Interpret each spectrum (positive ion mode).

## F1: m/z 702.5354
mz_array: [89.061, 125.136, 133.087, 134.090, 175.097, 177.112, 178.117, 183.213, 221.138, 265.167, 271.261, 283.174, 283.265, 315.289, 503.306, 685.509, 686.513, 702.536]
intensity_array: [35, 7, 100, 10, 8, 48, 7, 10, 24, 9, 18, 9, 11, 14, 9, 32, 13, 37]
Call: Precursor loses NH3 to 685.509. [M+NH4]+ of C35H72O12; a weak lead is CCCCCCCCCCCCCOCCOCCOCCOCCOCCOCCOCCOCCOCCOCCOCCO or something close to it. (p = 0.51). Elutes at 6.6 min.
Structure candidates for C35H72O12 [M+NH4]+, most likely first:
  CCCCCCCCCCCCCOCCOCCOCCOCCOCCOCCOCCOCCOCCOCCOCCO, p=41%
  CC(C)CCCCCCCCCCOCCOCCOCCOCCOCCOCCOCCOCCOCCOCCOCCO, p=7%
  something else, p=52%

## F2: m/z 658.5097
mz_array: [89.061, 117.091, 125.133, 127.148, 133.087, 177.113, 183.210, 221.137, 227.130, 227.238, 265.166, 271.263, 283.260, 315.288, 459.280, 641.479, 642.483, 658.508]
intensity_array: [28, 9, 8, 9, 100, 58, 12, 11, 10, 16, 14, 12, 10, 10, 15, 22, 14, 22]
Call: Likely formula C33H68O11 ([M+NH4]+, ion C33H72NO11+). Likely class: Organooxygen compounds. (p = 0.96). Elutes at 6.7 min.
Structure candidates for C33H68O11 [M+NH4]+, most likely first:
  C13-Alcohol-10-ethoxylate, CCCCCCCCCCCCCOCCOCCOCCOCCOCCOCCOCCOCCOCCOCCO, p=30%
  CC(C)CCCCCCCCCCOCCOCCOCCOCCOCCOCCOCCOCCOCCOCCO, p=19%
  something else, p=51%

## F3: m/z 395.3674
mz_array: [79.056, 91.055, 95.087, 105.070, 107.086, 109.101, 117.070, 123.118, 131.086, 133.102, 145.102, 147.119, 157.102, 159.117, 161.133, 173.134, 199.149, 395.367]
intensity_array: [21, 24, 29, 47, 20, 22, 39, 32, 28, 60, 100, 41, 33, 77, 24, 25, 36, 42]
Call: Tentative composition C29H47+. (p = 0.88). Elutes at 7.1 min.
Structure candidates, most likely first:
  Ikshusterol, CCC(CCC(C)C1CCC2C3C(O)C=C4CC(O)CCC4(C)C3CCC12C)C(C)C as [M+H-2H2O]+, p=19%
  Stigmast-4-ene-3,6-diol, CCC(CCC(C)C1CCC2C3CC(O)C4=CC(O)CCC4(C)C3CCC12C)C(C)C as [M+H-2H2O]+, p=4%
  CCC(CCC(C)C1CCC2C3C=CC4=CC=CCC4(C)C3CCC12C)C(C)C as [M+H]+, p=4%
  something else, p=73%

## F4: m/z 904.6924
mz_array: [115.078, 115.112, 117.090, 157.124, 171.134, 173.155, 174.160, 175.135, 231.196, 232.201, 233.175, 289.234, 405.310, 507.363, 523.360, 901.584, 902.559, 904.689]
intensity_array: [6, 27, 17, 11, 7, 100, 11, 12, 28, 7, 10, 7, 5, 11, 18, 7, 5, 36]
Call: Tentative composition C46H98NO15+. Another ion of the same compound would help confirm this. (p = 0.66). Elutes at 7.7 min.

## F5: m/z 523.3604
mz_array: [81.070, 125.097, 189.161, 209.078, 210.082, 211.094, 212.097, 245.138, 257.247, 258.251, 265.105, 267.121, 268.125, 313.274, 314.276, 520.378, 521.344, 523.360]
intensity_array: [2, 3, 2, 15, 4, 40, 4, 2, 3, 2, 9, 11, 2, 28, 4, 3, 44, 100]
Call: Composition C28H52NaO7+; not identified further. (p = 1.00). Elutes at 7.7 min.

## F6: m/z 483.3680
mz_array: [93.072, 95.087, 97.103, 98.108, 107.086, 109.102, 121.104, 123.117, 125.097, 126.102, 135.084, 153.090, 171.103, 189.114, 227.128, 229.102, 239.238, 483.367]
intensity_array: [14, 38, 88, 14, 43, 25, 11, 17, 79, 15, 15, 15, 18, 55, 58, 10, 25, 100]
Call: Tentative composition C28H51O6+. May be an in-source fragment. (p = 0.79). Elutes at 7.7 min.

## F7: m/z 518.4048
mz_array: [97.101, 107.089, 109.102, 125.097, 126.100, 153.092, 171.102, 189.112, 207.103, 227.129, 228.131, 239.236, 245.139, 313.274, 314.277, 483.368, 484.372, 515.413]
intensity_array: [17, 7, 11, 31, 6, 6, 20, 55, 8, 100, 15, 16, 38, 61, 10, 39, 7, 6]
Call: Precursor loses H2O + NH3 to 483.368. Tentative composition C28H56NO7+. Elutes at 7.8 min.

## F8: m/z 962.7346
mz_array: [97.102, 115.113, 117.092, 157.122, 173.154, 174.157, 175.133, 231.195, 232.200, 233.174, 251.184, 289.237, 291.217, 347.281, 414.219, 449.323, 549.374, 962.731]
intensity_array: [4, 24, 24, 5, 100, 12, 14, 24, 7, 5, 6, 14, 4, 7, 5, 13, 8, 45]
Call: Tentative composition C49H104NO16+. (p = 0.50). Elutes at 7.8 min.
Structure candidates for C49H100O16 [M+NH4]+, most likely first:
  CCCCOCC(C)OCC(C)OCC(C)OCC(C)OCC(C)OCC(C)OCC(C)OCC(C)OCC(C)OCC(C)OCC(C)OCC(C)OCC(C)OCC(C)OCC(C)O (in silico), p=13%
  something else, p=87%

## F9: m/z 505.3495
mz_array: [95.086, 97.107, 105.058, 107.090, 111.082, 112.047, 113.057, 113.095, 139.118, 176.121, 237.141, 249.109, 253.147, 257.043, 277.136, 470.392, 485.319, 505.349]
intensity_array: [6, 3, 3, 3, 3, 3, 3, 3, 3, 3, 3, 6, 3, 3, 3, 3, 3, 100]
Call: Tentative composition C28H50NaO6+. Elutes at 8.0 min.

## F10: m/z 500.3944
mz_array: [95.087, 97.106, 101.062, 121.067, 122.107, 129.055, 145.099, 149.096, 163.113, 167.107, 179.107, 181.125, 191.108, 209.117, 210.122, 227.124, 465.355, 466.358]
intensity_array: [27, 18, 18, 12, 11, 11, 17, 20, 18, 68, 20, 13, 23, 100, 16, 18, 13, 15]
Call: Tentative composition C28H54NO6+. (p = 0.80). Elutes at 8.0 min.

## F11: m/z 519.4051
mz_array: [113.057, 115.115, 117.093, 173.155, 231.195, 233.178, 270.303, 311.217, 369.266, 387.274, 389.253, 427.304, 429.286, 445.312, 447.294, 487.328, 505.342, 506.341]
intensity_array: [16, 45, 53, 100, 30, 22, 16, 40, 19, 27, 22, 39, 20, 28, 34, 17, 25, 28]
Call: Tentative composition C32H55O5+. This scan alone may not settle the call. Some main peaks are unassigned, so the spectrum may be mixed. Elutes at 8.0 min.

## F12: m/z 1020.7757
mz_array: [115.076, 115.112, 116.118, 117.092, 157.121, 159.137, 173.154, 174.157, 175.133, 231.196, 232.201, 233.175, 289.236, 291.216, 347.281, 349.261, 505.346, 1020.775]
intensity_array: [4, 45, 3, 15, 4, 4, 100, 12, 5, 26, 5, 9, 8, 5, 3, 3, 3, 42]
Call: Tentative composition C52H110NO17+. (p = 0.64). Elutes at 8.0 min.
Structure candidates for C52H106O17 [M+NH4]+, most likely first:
  CCCCOCC(C)OCC(C)OCC(C)OCC(C)OCC(C)OCC(C)OCC(C)OCC(C)OCC(C)OCC(C)OCC(C)OCC(C)OCC(C)OCC(C)OCC(C)OCC(C)O, p=48%
  something else, p=52%

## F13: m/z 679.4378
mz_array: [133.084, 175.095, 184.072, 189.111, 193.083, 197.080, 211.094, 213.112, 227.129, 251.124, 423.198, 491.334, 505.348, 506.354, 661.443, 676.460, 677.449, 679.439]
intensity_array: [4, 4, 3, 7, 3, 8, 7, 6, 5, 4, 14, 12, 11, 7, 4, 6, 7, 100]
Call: Tentative composition C36H64NaO10+. Elutes at 8.0 min.

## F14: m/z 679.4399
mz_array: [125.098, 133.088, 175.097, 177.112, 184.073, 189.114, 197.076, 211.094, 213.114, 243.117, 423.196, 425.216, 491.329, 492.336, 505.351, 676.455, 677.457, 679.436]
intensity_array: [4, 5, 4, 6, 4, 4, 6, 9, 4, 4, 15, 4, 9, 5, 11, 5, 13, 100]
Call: Tentative composition C36H64NaO10+. Another ion of the same compound would help confirm this. Elutes at 8.1 min.

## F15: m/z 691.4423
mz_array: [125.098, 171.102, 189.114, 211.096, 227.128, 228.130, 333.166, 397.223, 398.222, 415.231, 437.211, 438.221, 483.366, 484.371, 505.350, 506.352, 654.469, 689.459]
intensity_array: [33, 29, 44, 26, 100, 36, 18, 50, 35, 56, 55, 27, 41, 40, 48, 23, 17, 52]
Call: Tentative composition C37H64NaO10+. (p = 0.59). Elutes at 8.1 min.

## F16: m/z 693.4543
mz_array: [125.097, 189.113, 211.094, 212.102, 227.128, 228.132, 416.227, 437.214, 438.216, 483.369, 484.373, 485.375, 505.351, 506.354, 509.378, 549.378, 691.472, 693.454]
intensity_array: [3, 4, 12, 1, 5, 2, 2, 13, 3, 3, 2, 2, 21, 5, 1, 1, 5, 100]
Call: Tentative composition C37H66NaO10+. Elutes at 8.2 min.

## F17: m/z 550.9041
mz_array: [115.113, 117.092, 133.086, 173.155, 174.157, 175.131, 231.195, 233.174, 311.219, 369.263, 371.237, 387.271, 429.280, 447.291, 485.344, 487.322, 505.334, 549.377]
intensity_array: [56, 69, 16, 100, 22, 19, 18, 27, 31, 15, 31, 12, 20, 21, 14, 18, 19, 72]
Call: Small ions: 173.155 C10H21O2+, 117.092 C6H13O2+. No formula scored well. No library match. Elutes at 8.2 min.

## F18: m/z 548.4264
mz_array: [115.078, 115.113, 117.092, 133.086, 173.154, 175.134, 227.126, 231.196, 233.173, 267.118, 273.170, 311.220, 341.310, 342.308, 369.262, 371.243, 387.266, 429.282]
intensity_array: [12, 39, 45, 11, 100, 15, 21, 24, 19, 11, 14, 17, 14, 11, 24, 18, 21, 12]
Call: Small ions: 133.086 C6H13O3+. No formula scored well. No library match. Elutes at 8.2 min.

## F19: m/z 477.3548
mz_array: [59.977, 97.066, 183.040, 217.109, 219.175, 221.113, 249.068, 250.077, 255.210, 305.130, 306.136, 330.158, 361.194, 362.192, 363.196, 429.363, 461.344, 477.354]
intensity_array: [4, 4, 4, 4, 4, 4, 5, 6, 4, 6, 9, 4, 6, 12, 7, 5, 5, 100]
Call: Small ions: 97.066 C6H9O+. No formula scored well. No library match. Elutes at 8.3 min.

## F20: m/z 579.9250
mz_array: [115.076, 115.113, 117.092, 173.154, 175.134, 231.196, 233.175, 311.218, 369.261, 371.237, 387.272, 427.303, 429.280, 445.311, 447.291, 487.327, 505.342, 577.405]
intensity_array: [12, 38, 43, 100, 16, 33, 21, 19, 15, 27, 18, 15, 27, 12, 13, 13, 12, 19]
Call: Small ions: 173.154 C10H21O2+, 115.113 C7H15O+, 115.076 C6H11O2+. No formula scored well. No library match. Elutes at 8.3 min.

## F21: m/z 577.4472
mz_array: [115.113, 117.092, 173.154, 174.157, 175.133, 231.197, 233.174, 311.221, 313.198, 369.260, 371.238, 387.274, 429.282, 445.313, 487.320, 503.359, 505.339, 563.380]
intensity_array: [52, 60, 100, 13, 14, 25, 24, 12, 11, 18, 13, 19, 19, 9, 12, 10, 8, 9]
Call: Tentative composition C35H61O6+. This scan alone may not settle the call. (p = 0.83). Elutes at 8.4 min.

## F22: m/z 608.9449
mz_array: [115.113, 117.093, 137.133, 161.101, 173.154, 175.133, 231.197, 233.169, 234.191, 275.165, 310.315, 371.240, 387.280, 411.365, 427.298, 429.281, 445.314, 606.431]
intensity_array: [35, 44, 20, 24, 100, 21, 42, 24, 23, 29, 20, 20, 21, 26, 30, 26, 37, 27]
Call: Small ions: 173.154 C10H21O2+, 137.133 C10H17+. No formula scored well. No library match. Elutes at 8.5 min.

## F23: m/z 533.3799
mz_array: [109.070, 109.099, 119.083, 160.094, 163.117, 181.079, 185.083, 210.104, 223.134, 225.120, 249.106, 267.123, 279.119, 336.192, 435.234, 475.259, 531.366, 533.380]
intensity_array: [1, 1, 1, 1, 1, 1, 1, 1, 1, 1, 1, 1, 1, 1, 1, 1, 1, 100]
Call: Tentative composition C30H54NaO6+. Another ion of the same compound would help confirm this. Elutes at 8.5 min.

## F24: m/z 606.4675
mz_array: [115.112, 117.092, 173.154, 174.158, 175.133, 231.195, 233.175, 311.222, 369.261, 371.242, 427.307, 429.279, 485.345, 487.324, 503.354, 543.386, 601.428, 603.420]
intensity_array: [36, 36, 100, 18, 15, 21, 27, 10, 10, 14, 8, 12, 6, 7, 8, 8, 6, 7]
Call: Small ions: 173.154 C10H21O2+, 117.092 C6H13O2+. No formula scored well. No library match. Elutes at 8.5 min.

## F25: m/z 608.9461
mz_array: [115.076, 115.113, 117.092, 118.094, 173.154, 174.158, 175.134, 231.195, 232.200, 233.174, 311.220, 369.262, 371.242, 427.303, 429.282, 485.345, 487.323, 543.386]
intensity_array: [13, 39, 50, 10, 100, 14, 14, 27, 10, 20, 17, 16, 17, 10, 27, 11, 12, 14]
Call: Small ions: 173.154 C10H21O2+, 115.076 C6H11O2+. No formula scored well. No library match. Elutes at 8.5 min.

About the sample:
Species: Homo sapiens
Mass spectrometer: maXis
Material: face skin swab
Clinical group: transplant recipients, chronic illness
Time: lab visit
Method: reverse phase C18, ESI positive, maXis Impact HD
Side: Right
Treatment: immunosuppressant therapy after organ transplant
Extract: methanol 100%
Project: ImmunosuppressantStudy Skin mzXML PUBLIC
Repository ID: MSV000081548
